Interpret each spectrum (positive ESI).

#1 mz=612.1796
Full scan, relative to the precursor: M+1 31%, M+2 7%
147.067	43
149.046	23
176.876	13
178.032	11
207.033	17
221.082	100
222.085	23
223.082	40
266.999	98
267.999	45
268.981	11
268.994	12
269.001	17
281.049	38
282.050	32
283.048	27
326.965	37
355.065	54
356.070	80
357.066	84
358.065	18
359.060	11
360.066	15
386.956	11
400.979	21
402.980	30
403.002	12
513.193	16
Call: Likely siloxane background ion. (p = 0.95). Eluted at 1420 s. Energy setting: 15.

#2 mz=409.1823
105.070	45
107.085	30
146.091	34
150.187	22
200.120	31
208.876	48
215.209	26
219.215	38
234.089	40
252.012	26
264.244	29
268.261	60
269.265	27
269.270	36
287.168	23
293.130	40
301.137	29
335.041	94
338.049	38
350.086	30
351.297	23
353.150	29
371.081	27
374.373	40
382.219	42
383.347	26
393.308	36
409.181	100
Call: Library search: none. Formula: undetermined. Low-mass fragments fit 107.085 C8H11+, 105.070 C8H9+. The spectrum may be mixed. Eluted at 1440 s. Energy setting: 15.

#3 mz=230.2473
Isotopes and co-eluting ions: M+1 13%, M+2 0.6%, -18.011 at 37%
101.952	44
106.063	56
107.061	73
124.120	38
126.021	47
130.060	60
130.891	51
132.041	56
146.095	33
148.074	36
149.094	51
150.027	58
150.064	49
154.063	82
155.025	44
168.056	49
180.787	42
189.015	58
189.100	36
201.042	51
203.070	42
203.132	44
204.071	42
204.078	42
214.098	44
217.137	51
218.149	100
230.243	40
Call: Tentative composition C14H32NO+. Some main peaks are unassigned, so the spectrum may be mixed. Eluted at 1403 s. Energy setting: 15.

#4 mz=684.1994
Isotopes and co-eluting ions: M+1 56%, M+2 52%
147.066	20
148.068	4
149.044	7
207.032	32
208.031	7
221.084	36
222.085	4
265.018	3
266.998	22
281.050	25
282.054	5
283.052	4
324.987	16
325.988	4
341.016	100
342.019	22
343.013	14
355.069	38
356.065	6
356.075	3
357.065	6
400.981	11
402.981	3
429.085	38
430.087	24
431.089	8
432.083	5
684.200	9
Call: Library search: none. Formula: undetermined. Low-mass fragments fit 149.044 C5H9O5+, 147.066 C7H7N4+. Eluted at 1497 s. Energy setting: 15.

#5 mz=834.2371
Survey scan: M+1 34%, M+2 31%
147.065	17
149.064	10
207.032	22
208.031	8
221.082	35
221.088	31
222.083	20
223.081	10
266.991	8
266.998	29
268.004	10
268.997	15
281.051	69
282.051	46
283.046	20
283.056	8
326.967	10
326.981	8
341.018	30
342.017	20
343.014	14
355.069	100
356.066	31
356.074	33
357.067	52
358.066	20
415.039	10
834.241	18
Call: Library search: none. Formula: undetermined. Low-mass fragments fit 147.065 C6H11O4+. Eluted at 1411 s. Energy setting: 15.

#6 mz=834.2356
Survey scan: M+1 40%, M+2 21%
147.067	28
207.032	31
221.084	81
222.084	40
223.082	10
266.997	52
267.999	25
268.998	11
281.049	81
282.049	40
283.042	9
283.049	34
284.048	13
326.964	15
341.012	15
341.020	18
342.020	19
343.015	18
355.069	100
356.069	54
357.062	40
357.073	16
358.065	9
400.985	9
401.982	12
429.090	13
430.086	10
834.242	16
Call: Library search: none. Formula: undetermined. Low-mass fragments fit 147.067 C7H7N4+. Eluted at 1313 s. Energy setting: 15.

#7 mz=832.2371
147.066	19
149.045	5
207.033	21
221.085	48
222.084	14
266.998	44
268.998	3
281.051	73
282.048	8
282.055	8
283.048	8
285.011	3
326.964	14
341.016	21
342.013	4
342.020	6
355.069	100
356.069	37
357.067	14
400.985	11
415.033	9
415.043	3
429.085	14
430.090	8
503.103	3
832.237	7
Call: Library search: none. Formula: undetermined. Low-mass fragments fit 149.045 C5H9O5+, 147.066 C7H7N4+. Eluted at 1360 s. Energy setting: 15.

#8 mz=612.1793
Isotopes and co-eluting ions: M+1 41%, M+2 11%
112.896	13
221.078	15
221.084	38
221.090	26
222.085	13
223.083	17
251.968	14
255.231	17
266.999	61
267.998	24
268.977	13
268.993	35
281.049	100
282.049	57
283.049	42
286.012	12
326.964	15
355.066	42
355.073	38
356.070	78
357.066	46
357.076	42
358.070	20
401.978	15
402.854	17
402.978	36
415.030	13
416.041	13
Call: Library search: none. Formula: undetermined. Eluted at 1495 s. Energy setting: 15.

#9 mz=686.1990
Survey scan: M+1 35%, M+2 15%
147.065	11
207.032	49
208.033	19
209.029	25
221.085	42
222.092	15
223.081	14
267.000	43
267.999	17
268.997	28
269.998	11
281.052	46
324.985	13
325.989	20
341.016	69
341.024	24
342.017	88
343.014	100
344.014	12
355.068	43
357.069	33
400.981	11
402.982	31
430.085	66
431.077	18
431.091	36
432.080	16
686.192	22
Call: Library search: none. Formula: undetermined. Low-mass fragments fit 147.065 C6H11O4+. Eluted at 1383 s. Energy setting: 15.

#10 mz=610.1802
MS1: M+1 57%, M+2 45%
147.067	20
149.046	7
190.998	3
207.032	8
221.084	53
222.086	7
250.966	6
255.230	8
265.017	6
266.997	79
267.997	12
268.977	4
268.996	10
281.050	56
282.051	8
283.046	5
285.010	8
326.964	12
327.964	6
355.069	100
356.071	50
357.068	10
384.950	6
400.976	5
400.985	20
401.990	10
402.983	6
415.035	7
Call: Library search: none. Formula: undetermined. Low-mass fragments fit 149.046 C6H5N4O+, 147.067 C7H7N4+. Eluted at 1439 s. Energy setting: 15.

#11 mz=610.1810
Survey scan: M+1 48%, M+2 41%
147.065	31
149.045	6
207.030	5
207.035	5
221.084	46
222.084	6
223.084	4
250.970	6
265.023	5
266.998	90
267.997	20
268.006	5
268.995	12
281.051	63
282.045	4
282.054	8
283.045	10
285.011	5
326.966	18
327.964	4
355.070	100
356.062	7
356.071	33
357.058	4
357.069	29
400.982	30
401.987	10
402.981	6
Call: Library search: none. Formula: undetermined. Low-mass fragments fit 149.045 C6H5N4O+, 147.065 C6H11O4+. Eluted at 1488 s. Energy setting: 15.

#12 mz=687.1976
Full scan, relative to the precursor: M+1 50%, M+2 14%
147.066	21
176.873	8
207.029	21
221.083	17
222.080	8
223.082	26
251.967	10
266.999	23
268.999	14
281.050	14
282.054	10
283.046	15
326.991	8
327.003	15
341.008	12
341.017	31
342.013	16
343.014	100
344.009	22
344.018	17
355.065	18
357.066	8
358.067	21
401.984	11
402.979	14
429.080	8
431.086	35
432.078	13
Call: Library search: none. Ranked ion formulas (unconfirmed): C27H35N4O17+ (100% of fragment height). Low-mass fragments fit 147.066 C7H7N4+. Eluted at 1325 s. Energy setting: 15.

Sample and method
Mass spectrometer: Waters SYNAPT G2-S
